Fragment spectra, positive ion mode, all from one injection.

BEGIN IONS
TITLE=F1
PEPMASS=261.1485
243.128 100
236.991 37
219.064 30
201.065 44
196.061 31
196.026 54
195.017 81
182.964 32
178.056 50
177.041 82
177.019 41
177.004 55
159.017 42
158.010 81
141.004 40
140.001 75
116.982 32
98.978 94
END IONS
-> Best ion formula, uncertain: C16H21O3+. This scan alone may not settle the call. Much of the strong signal is not assigned to this ion. Retention 9.6 min.

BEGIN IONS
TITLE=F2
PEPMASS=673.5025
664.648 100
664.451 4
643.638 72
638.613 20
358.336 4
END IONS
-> Likely inorganic or metal-containing ion. Retention 9.2 min.

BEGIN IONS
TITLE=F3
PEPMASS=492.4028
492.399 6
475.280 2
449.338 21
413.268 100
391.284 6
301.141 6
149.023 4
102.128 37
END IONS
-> Best ion formula, uncertain: C30H54NO4+. This scan alone may not settle the call. Much of the strong signal is not assigned to this ion. Retention 9.5 min.

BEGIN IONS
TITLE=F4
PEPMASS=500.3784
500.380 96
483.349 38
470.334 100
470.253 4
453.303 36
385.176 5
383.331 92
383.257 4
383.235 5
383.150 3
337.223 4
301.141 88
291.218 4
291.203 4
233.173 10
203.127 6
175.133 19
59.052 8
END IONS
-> Best ion formula, uncertain: C24H54NO9+. This spectrum alone may not be enough to confirm it. Retention 9.7 min.

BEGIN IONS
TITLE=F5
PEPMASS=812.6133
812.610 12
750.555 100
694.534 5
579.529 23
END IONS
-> Best ion formula, uncertain: C44H88NNaO8P+. Retention 7.7 min.

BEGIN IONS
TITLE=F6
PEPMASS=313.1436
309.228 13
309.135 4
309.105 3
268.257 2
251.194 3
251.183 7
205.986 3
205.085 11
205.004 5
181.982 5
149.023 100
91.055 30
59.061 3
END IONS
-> Tentative formulas, best first: C19H21O4+, score 0.84. If right, neutral C19H20O4, [M+H]+. Under C19H21O4+: assigned ions: 205.085 C12H13O3+, 149.023 C8H5O3+, 91.055 C7H7+. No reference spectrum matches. Retention 9.4 min.

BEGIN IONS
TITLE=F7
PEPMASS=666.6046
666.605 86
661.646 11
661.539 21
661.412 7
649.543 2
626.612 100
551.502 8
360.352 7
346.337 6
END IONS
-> Likely inorganic or metal-containing ion. Retention 9.1 min.

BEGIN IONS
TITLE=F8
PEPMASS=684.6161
684.611 100 C41H82NO6+ (precursor)
666.607 60 C41H80NO5+
666.502 2
666.451 2
666.409 1
661.653 2
661.545 3
661.425 1
626.615 23
551.502 7 C35H67O4+
523.476 14 C33H63O4+
495.443 10 C31H59O4+
467.410 54 C29H55O4+
439.378 30 C27H51O4+
411.346 14 C25H47O4+
383.315 9 C23H43O4+
183.175 2
END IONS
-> The ion is C41H82NO6+. Likely class: Glycerolipids. This scan alone may not settle the call. Retention 9.1 min.

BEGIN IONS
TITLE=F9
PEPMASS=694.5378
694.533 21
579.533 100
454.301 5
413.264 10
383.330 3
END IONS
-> The ion is C37H77NO8P+. Retention 10.6 min.

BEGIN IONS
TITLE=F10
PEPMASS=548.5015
548.502 63 C35H66NO3+ (precursor)
531.474 8 C35H63O3+
475.410 100
419.351 71 C27H47O3+
219.173 3
205.121 3
167.070 15 C9H11O3+
163.111 5 C11H15O+
149.059 29 C9H9O2+
107.049 3
END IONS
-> The ion is C35H66NO3+. Likely class: Fatty Acyls. Retention 8.1 min.

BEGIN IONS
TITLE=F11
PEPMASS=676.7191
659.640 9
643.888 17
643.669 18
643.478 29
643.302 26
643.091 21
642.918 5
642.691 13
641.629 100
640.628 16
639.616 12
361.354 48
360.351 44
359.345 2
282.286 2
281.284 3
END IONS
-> Likely inorganic or metal-containing ion. Retention 9.2 min.

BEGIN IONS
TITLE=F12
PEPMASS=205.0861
187.994 3
187.097 2
182.165 8
182.129 4
181.978 6
163.965 6
158.961 5
149.022 100 C8H5O3+
122.942 3
121.027 12 C7H5O2+
119.977 4
END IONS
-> Likely Monobutyl phthalate, CCCCOC(=O)c1ccccc1C(=O)O or a close isomer (C12H14O4, [M+H-H2O]+). Likely class: Benzene and substituted derivatives. Retention 9.7 min.
Structure candidates for C12H14O4 [M+H-H2O]+, most likely first: Monobutyl phthalate, CCCCOC(=O)c1ccccc1C(=O)O, p=38%; something else, p=62%

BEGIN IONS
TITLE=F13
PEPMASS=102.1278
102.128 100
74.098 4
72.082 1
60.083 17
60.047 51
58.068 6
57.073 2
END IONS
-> Best ion formula, uncertain: C6H16N+. Retention 9.6 min.

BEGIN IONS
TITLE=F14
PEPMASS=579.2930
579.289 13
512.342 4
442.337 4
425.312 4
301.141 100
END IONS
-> Best ion formula, uncertain: C32H44NaO8+. Retention 9.5 min.

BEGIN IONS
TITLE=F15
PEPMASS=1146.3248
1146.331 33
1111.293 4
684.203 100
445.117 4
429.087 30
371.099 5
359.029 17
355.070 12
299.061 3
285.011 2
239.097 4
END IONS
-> Likely siloxane background ion. This scan alone may not settle the call. Retention 8.0 min.

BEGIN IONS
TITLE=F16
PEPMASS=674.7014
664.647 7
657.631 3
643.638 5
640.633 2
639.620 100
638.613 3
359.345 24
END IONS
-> Likely inorganic or metal-containing ion. Retention 9.2 min.

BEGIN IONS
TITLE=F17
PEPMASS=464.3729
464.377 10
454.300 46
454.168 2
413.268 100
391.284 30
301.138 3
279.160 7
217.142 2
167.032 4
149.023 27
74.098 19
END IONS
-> The ion is C28H50NO4+. This scan alone may not settle the call. Much of the strong signal is not assigned to this ion. Retention 9.9 min.

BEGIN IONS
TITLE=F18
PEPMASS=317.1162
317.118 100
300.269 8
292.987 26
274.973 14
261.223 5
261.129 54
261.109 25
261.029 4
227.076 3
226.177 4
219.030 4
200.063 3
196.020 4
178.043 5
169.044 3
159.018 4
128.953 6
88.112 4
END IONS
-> Best ion formula, uncertain: C16H22KO4+. This scan alone may not settle the call. Retention 8.0 min.

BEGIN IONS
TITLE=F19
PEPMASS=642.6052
642.600 11 C39H80NO5+ (precursor)
607.564 100 C39H75O4+
341.304 17 C21H41O3+
END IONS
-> Best ion formula, uncertain: C39H80NO5+. Retention 8.8 min.

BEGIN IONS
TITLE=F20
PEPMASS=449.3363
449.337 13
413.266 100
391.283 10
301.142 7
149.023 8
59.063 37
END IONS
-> Best ion formula, uncertain: C29H46NaO2+. May be an in-source fragment. Much of the strong signal is not assigned to this ion. Retention 9.5 min.

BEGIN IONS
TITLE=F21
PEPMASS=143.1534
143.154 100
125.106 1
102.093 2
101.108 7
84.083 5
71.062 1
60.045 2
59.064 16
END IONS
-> Low-mass fragments fit 101.108 C5H13N2+. Formula: undetermined. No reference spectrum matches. Retention 7.7 min.

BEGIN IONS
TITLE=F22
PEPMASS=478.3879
478.388 53 C29H52NO4+ (precursor)
352.358 13 C23H46NO+
352.238 9
88.113 100 C5H14N+
END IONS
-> Best ion formula, uncertain: C29H52NO4+. Likely class: Steroids and steroid derivatives. Retention 9.6 min.

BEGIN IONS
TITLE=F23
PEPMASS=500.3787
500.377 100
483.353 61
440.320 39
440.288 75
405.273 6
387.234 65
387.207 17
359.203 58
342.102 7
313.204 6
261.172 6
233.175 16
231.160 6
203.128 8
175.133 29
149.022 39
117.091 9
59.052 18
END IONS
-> Best ion formula, uncertain: C24H54NO9+. This spectrum alone may not be enough to confirm it. Retention 7.8 min.

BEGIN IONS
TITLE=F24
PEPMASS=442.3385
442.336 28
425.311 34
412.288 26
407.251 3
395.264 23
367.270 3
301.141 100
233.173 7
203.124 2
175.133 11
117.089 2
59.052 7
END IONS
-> Best ion formula, uncertain: C21H48NO8+. This scan alone may not settle the call. Much of the strong signal is not assigned to this ion. Retention 9.5 min.

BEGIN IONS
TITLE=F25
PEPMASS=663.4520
663.451 100 C42H64O4P+ (precursor)
607.389 39 C38H56O4P+
552.638 2
552.533 26
551.326 32 C34H48O4P+
534.524 14
495.264 30 C30H40O4P+
449.338 4
439.200 7 C26H32O4P+
383.140 2 C22H24O4P+
282.279 5
264.268 27
END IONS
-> Likely Tris(2,4-di-tert-butylphenyl)phosphate, CC(C)(C)c1ccc(OP(=O)(Oc2ccc(C(C)(C)C)cc2C(C)(C)C)Oc2ccc(C(C)(C)C)cc2C(C)(C)C)c(C(C)(C)C)c1 or a close isomer (C42H63O4P, [M+H]+). Likely class: Organic phosphoric acids and derivatives. Retention 7.7 min.
Structure candidates for C42H63O4P [M+H]+, most likely first: Tris(2,4-di-tert-butylphenyl)phosphate, CC(C)(C)c1ccc(OP(=O)(Oc2ccc(C(C)(C)C)cc2C(C)(C)C)Oc2ccc(C(C)(C)C)cc2C(C)(C)C)c(C(C)(C)C)c1, p=44%; something else, p=56%

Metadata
Source: Mus musculus
Material: lipid standards
Method: QTOF positive mode
Run type: standard
Data set: Metabolomics Workbench ST000681 - GNPS - Retinal tissue knockout to study efflux of cholesterol (AGCA1/G1 double KO - TY and LysM cre)
